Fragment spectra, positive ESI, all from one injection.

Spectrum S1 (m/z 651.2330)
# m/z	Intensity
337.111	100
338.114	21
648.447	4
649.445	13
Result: Candidate ion formulas, none certain: C31H39O15+ 0.12. RT 539 s.

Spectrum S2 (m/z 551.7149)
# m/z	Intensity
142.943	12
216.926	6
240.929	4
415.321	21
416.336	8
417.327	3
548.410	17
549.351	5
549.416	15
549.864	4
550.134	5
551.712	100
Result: Reads as inorganic or metal-containing ion. A better scan would help confirm this. Estimated probability 0.53. RT 585 s.

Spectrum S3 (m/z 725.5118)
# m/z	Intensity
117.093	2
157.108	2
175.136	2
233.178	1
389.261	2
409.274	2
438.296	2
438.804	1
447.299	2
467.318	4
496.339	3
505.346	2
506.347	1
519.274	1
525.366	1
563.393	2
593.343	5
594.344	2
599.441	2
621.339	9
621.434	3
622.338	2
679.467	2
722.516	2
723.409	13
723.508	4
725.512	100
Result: Mass differences fit C2H6O to 679.467. Low-mass fragments fit 117.093 C6H13O2+. RT 549 s.

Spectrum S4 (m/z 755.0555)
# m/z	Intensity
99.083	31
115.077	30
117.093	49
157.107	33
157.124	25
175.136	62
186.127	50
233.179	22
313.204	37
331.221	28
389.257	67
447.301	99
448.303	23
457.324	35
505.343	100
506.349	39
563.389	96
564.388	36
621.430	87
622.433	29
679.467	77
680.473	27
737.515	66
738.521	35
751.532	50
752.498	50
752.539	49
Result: Low-mass fragments fit 157.124 C9H17O2+, 117.093 C6H13O2+, 115.077 C6H11O2+. RT 566 s.

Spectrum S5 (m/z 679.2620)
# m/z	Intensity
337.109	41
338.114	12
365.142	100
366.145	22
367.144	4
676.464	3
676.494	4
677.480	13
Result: Candidate ion formulas, none certain: C33H43O15+ 0.42. RT 569 s.

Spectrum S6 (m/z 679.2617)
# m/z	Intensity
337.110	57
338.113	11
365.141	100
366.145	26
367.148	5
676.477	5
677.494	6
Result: Candidate ion formulas, none certain: C33H43O15+ 0.40. RT 609 s.

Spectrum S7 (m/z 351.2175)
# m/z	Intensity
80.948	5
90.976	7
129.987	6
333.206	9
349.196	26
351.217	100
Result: Ion formula probably C18H32NaO5+. A better scan would help confirm this. RT 669 s.

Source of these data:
Sample origin: Homo sapiens
MS platform: impact
Study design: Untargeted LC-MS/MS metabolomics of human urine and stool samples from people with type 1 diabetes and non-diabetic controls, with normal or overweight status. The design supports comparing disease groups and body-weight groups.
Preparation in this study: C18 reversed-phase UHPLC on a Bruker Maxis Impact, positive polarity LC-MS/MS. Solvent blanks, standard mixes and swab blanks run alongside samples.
Material: Urine
Method: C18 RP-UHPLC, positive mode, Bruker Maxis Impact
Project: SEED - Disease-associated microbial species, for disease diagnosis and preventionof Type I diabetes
